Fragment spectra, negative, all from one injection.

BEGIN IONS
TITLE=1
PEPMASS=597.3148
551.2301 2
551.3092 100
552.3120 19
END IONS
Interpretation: Tentative composition C27H49O14-. The spectrum may be mixed. Retention 6.3 min. Collision energy 30.
Peak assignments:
551.3092 C26H47O12- (loss of CH2O2)

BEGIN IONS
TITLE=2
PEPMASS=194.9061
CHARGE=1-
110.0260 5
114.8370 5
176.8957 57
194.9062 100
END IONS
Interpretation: Reads as inorganic or metal-containing ion. A better scan would help confirm this. Retention 6.3 min. Collision energy 30.

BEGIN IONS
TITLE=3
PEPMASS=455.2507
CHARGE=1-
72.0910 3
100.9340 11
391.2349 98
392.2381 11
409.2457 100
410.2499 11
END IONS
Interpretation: Precursor loses CH2O2 to 409.2457, CH2O2 + H2O to 391.2349. Retention 6.3 min. Collision energy 30.

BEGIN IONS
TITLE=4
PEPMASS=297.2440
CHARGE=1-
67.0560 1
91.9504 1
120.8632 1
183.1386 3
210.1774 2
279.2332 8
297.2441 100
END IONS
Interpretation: Tentatively the lipid FA 18:1;O (C18H34O3, [M-H]-). Retention 6.4 min. Collision energy 30.
Peak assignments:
67.0560 C5H7-
183.1386 C11H19O2- (loss of C7H14O)
279.2332 C18H31O2- (loss of H2O)
297.2441 C18H33O3- precursor

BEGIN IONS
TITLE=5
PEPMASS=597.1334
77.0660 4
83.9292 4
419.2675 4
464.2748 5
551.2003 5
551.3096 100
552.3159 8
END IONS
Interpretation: Tentative composition C34H26ClO8-. Another ion of the same compound would help confirm this. Some main peaks are unassigned, so the spectrum may be mixed. Retention 6.4 min. Collision energy 30.

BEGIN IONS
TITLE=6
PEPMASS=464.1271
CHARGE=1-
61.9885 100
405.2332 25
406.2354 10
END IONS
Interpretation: Tentative formulas, best first: C14H26NO16- (score 0.23, explains 49%); C25H23NO6P- (score 0.12, explains 49%). Retention 6.4 min. Collision energy 30.

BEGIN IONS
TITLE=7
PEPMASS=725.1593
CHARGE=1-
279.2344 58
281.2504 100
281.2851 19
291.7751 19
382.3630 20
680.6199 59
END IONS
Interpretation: Tentative composition C31H33O20-. A better scan would help confirm this. Retention 6.4 min. Collision energy 30.

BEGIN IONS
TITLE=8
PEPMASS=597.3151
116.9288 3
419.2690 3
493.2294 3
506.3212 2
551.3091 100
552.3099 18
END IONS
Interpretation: Tentative composition C27H49O14-. A better scan would help confirm this. The spectrum may be mixed. Retention 6.4 min. Collision energy 30.
Peak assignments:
551.3091 C26H47O12- (loss of CH2O2)

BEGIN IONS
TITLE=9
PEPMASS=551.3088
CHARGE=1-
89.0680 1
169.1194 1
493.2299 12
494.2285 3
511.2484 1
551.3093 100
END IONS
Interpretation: Tentative composition C26H47O12-. Another ion of the same compound would help confirm this. Retention 6.4 min. Collision energy 30.
Peak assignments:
493.2299 C22H37O12- (loss of C4H10)
551.3093 C26H47O12- precursor

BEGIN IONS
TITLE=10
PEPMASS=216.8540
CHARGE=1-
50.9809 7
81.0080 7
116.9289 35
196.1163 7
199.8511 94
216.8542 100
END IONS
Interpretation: Reads as inorganic or metal-containing ion. Retention 6.4 min. Collision energy 30.

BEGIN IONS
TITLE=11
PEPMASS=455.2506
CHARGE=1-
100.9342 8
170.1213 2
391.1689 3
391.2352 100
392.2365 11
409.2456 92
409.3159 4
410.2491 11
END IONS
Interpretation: Precursor loses CH2O2 to 409.2456, CH2O2 + H2O to 391.2352. Retention 6.4 min. Collision energy 30.

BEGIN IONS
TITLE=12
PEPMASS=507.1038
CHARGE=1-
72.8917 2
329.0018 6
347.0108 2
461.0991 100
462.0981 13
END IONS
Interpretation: Precursor loses CH2O2 to 461.0991. Tentative formulas, best first: C26H18ClF2N4O3- (score 0.14, explains 92%). Retention 6.4 min. Collision energy 30.

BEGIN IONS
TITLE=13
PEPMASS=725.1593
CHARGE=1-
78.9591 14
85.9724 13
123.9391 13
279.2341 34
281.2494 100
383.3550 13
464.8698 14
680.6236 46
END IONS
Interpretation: Tentative composition C31H33O20-. A better scan would help confirm this. Retention 6.4 min. Collision energy 30.

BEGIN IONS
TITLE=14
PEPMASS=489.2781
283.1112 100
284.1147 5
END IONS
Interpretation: Likely formula C28H43O5P ([M-H]-, ion C28H42O5P-). A better scan would help confirm this. Retention 6.4 min. Collision energy 30.
Peak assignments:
283.1112 C14H20O4P-

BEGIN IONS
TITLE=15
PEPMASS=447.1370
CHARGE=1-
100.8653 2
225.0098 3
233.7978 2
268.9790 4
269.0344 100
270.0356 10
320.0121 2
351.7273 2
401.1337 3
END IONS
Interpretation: Tentative formulas, best first: C16H23N4O11- (score 0.10, explains 66%); C20H23N4O6S- (score 0.09, explains 70%). Retention 6.4 min. Collision energy 30.

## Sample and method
Species: Thermus thermophilus
Instrument: Thermo Orbitrap Exploris 120
Sample metadata: strain: isolate AR1; treatment: thermophilic isolate inoculated, 55 C for 48 hours; method: negative ion mode; group: thermophile; material: sterilized milk culture; chromatography: Reversed phase; ACQUITY UPLC HSS T3 (150 x 2.1mm,1.8um)
Dataset: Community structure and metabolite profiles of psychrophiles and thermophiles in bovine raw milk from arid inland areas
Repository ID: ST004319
